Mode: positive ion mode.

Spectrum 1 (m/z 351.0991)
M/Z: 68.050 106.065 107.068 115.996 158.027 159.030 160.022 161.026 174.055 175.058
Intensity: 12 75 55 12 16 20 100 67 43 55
Formula: undetermined. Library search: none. tR 128 s.

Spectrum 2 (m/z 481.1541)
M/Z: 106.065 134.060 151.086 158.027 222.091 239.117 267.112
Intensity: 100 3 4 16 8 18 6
Likely CC1=C(C(=O)O)N2C(=O)C(NC(=O)C(NC(=O)C(N)c3ccccc3)c3ccccc3)C2SC1 or a close isomer (C24H24N4O5S, [M+H]+). Likely class: Lactams. (p = 0.76). tR 171 s.
Ranked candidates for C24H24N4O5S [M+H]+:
CC1=C(C(=O)O)N2C(=O)C(NC(=O)C(NC(=O)C(N)c3ccccc3)c3ccccc3)C2SC1, p=0.76
something else, p=0.24
Peaks:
m/z 158.027 C6H8NO2S+
m/z 106.065 C7H8N+

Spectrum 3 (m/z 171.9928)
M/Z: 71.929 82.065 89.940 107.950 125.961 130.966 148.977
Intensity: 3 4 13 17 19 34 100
Likely inorganic or metal-containing ion. (p = 0.80). tR 154 s.

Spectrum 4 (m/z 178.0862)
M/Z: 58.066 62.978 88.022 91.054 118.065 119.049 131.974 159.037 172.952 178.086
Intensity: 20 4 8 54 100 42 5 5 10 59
Ion C10H12NO2+, likely [M+H]+ of C10H11NO2; structure open. (p = 0.79). tR 149 s.
Peaks:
m/z 178.086 C10H12NO2+ (precursor)
m/z 119.049 C8H7O+
m/z 118.065 C8H8N+
m/z 91.054 C7H7+
m/z 58.066 C3H8N+

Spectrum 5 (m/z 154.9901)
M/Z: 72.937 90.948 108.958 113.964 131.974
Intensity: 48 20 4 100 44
Likely inorganic or metal-containing ion. (p = 0.80). tR 149 s.

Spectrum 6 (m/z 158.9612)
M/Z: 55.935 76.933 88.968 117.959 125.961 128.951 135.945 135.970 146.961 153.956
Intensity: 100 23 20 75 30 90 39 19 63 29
Likely inorganic or metal-containing ion. (p = 0.80). tR 137 s.

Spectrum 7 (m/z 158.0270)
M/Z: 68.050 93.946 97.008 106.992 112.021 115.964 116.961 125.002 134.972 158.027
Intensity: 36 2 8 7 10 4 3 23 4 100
Best ion formula, uncertain: C6H8NO2S+. This spectrum alone may not be enough to confirm it. (p = 0.84). tR 137 s.
Peaks:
m/z 158.027 C6H8NO2S+ (precursor)
m/z 112.021 C5H6NS+
m/z 68.050 C4H6N+

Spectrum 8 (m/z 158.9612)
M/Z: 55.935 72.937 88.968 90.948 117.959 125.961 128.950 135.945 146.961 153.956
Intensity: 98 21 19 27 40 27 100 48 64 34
Likely inorganic or metal-containing ion. (p = 0.80). tR 108 s.

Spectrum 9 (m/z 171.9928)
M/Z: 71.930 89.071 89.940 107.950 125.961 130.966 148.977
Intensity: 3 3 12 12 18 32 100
Likely inorganic or metal-containing ion. (p = 0.80). tR 110 s.

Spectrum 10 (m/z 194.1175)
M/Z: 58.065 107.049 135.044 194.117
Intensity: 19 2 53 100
Tentatively (4-carboxyphenyl)methyl-trimethylazanium, C[N+](C)(C)Cc1ccc(C(=O)O)cc1 (C11H16NO2, [M]+). (p = 0.58). tR 156 s.
Ranked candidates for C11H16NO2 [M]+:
(4-carboxyphenyl)methyl-trimethylazanium, C[N+](C)(C)Cc1ccc(C(=O)O)cc1, p=0.58
(3-carboxyphenyl)methyl-trimethylazanium, C[N+](C)(C)Cc1cccc(C(=O)O)c1, p=0.06
something else, p=0.36
Peaks:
m/z 194.117 C11H16NO2+ (precursor)
m/z 135.044 C8H7O2+
m/z 107.049 C7H7O+
m/z 58.065 C3H8N+

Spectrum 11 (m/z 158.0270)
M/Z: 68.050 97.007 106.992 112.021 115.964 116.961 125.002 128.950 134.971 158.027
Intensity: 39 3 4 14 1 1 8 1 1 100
Best ion formula, uncertain: C6H8NO2S+. This spectrum alone may not be enough to confirm it. (p = 0.84). tR 159 s.
Peaks:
m/z 158.027 C6H8NO2S+ (precursor)
m/z 112.021 C5H6NS+
m/z 68.050 C4H6N+

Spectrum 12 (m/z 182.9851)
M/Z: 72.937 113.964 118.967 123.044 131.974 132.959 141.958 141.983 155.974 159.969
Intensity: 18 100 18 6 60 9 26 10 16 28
Likely inorganic or metal-containing ion. (p = 0.80). tR 138 s.

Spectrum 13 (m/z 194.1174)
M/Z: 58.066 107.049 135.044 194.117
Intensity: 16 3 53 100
Tentatively (4-carboxyphenyl)methyl-trimethylazanium, C[N+](C)(C)Cc1ccc(C(=O)O)cc1 (C11H16NO2, [M]+). (p = 0.58). tR 125 s.
Ranked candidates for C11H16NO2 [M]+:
(4-carboxyphenyl)methyl-trimethylazanium, C[N+](C)(C)Cc1ccc(C(=O)O)cc1, p=0.58
(3-carboxyphenyl)methyl-trimethylazanium, C[N+](C)(C)Cc1cccc(C(=O)O)c1, p=0.06
something else, p=0.36
Peaks:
m/z 194.117 C11H16NO2+ (precursor)
m/z 135.044 C8H7O2+
m/z 107.049 C7H7O+
m/z 58.066 C3H8N+

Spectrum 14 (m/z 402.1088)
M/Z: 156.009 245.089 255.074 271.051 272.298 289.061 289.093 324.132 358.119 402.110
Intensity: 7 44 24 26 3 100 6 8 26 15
Best ion formula, uncertain: C17H21N3NaO5S+. (p = 0.82). tR 147 s.
Peaks:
m/z 402.110 C17H21N3NaO5S+ (precursor)
m/z 358.119 C16H21N3NaO3S+
m/z 324.132 C16H19N3NaO3+
m/z 289.061 C12H14N2NaO3S+
m/z 271.051 C12H12N2NaO2S+
m/z 255.074 C12H12N2NaO3+
m/z 245.089 C11H14N2NaO3+

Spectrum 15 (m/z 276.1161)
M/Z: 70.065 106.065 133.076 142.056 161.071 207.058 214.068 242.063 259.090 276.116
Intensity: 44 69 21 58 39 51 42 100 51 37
Precursor loses NH3 to 259.090. Formula candidates: C14H18N3OS+ (score 0.93, explains 81%). If right, neutral C14H17N3OS, [M+H]+. Under C14H18N3OS+: fragments: 259.090 C14H15N2OS+, 214.068 C13H12NS+, 207.058 C10H11N2OS+, 161.071 C9H9N2O+, 133.076 C8H9N2+, 106.065 C7H8N+, 70.065 C4H8N+. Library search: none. tR 130 s.

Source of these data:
Instrument: Q Exactive
Extract: methanol-water (1:1)
Method: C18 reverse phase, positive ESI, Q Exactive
Material: drug tablet or capsule
Drug class: beta-lactam
Treatment: Cephalexin
Data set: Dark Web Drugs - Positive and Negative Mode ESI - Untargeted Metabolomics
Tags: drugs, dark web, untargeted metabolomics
